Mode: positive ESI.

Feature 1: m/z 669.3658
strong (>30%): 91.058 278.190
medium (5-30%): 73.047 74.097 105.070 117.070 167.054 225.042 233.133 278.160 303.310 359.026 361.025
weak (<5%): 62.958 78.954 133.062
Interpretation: Fragments with one fitting formula: 117.070 C9H9+, 105.070 C8H9+, 74.097 C4H12N+. RT = 7.4 min

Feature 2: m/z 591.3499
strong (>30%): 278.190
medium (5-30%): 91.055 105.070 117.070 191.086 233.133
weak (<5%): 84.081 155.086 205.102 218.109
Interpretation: Tentative formulas, best first: C28H51N2O11+ (100% of fragment height). Fragments with one fitting formula: 117.070 C9H9+, 105.070 C8H9+, 91.055 C7H7+. RT = 7.4 min

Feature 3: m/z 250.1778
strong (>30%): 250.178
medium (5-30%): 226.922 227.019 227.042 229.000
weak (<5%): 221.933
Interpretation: Ion formula C13H25NNaO2+; adduct and structure open. This ion alone may not settle the call. RT = 7.5 min

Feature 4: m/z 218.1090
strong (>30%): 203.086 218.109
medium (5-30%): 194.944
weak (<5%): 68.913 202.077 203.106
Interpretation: Tentative formulas, best first: C12H13FN3+ (59% of fragment height). RT = 7.6 min

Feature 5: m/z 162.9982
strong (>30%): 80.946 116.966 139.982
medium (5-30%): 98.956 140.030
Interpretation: Reads as inorganic or metal-containing ion. RT = 7.6 min

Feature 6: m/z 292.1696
strong (>30%): 58.066 [C3H8N+] 247.112 [C18H15O+]
medium (5-30%): 219.117 [C17H15+] 292.170 [precursor]
weak (<5%): 91.055 109.092 127.141 194.165 223.963
Interpretation: [M+H]+ of C20H21NO; best candidate, uncertain: Cotriptyline, CN(C)CC(=O)C=C1c2ccccc2CCc2ccccc21. Class: Dibenzocycloheptenes. RT = 7.6 min.
Ranked candidates for C20H21NO [M+H]+: Cotriptyline, CN(C)CC(=O)C=C1c2ccccc2CCc2ccccc21 52% | 2-(2,5-diphenylfuran-3-yl)-N,N-dimethylethanamine, CN(C)CCc1cc(-c2ccccc2)oc1-c1ccccc1 24% | not listed 24%

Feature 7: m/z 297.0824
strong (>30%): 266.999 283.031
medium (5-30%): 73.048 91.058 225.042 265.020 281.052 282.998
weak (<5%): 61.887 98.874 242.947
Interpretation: Reads as iron adduct ion (FeC10H25O4S+). RT = 7.6 min

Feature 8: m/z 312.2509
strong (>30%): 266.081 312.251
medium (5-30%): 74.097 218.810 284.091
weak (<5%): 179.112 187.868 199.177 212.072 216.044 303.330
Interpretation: Ion formula C16H35NNaO3+; adduct and structure open. This ion alone may not settle the call. RT = 7.6 min

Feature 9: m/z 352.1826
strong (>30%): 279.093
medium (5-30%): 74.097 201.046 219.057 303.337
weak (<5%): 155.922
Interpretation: Tentative formulas, best first: C23H27ClN+ (68% of fragment height). Fragments with one fitting formula: 74.097 C4H12N+. RT = 7.6 min

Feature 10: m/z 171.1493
strong (>30%): 72.045 [C3H6NO+] 89.071 [C3H9N2O+] 171.149 [precursor]
medium (5-30%): 55.055 [C4H7+] 83.086 [C6H11+] 88.953 97.008 111.044 120.024 125.059 148.018
weak (<5%): 69.070 [C5H9+] 78.997 81.070 97.065 130.008 141.971 147.945 153.055
Interpretation: [M+H]+ of C9H18N2O; best candidate, uncertain: 3-Cyclohexyl-1,1-dimethylurea, CN(C)C(=O)NC1CCCCC1. RT = 7.7 min.
Ranked candidates for C9H18N2O [M+H]+: 3-Cyclohexyl-1,1-dimethylurea, CN(C)C(=O)NC1CCCCC1 50% | not listed 50%

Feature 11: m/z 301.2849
strong (>30%): 74.097 [C4H12N+]
medium (5-30%): 57.071 [C4H9+] 218.772
weak (<5%): 88.932 173.089
Interpretation: Best ion formula, uncertain: C17H37N2O2+. RT = 7.8 min

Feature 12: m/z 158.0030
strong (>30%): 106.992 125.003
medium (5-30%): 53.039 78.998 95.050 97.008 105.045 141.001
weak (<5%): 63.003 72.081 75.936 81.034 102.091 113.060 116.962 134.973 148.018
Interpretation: Fragments with one fitting formula: 53.039 C4H5+. RT = 7.8 min

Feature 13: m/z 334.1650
strong (>30%): 228.102 [C14H14NO2+] 274.144 [C16H20NO3+] 288.123 [C16H18NO4+]
medium (5-30%): 200.107 [C13H14NO+] 201.114 212.108 [C14H14NO+] 229.110 [C14H15NO2+•] 246.112 [C14H16NO3+] 260.128 [C15H18NO3+] 302.138 [C17H20NO4+] 306.169 334.164 [precursor]
weak (<5%): 55.900 70.041 95.037 172.112 178.086 232.133 246.147 256.097 260.157
Interpretation: Ion C18H24NO5+, likely [M+H]+ of C18H23NO5; structure open. RT = 7.8 min

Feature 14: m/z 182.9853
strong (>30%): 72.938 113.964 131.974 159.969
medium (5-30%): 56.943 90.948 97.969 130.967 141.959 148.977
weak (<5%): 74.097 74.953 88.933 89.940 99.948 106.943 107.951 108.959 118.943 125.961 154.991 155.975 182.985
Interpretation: Reads as inorganic or metal-containing ion. RT = 7.8 min

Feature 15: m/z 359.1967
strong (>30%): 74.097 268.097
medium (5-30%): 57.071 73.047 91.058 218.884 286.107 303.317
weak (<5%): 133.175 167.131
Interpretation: Fragments with one fitting formula: 74.097 C4H12N+, 57.071 C4H9+. RT = 7.8 min

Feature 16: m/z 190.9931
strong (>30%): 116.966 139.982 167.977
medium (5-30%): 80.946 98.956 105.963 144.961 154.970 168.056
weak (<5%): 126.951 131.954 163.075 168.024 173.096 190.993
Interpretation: Reads as inorganic or metal-containing ion. RT = 7.8 min

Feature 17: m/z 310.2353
strong (>30%): 310.235 [precursor]
medium (5-30%): 128.068 [C4H11NNaO2+] 140.068 [C5H11NNaO2+]
weak (<5%): 74.097 [C4H12N+] 177.966 238.086 250.897
Interpretation: Ion C16H33NNaO3+, likely [M+Na]+ of C16H33NO3; structure open. Class: Fatty Acyls. RT = 7.9 min.
Ranked candidates for C16H33NO3 [M+Na]+: Lauryl diethanolamide, CCCCCCCCCCCC(=O)N(CCO)CCO 35% | not listed 65%

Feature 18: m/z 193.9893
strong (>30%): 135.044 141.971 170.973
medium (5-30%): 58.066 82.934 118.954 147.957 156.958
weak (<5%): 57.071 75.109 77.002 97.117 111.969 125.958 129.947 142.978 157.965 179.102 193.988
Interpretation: Reads as inorganic or metal-containing ion. RT = 7.9 min

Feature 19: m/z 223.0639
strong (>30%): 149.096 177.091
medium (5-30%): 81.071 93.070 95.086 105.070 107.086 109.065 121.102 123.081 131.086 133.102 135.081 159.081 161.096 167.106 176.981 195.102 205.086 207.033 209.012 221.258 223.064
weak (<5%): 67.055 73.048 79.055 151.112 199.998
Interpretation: Fragments with one fitting formula: 131.086 C10H11+, 109.065 C7H9O+, 107.086 C8H11+, 105.070 C8H9+, 95.086 C7H11+, 93.070 C7H9+, 81.071 C6H9+. RT = 8.0 min

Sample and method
Mass spectrometer: Q Exactive HF
Study design: Top-down proteomics of venoms from twelve Turkish viper species. Each venom was analysed native and after reduction with TCEP to characterise venom proteoforms including disulfide-bonded ones.
Preparation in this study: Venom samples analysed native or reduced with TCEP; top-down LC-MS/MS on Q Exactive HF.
Run details: run type: pooled QC
Study: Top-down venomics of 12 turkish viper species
